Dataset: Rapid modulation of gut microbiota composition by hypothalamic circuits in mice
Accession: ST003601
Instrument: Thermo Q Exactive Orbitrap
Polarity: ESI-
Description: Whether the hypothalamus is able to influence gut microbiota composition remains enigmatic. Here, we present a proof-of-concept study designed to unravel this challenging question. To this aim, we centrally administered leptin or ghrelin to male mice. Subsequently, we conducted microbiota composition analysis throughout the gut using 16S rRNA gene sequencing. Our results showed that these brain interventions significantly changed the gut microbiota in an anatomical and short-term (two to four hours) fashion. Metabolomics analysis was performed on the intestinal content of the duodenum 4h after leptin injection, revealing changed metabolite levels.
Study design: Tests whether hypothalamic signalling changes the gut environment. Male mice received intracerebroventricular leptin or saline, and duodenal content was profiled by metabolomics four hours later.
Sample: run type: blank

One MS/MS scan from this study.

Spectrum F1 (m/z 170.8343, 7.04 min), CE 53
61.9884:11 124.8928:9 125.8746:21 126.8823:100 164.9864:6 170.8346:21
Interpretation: Likely inorganic or metal-containing ion. Confidence 0.65. The spectrum may be mixed.
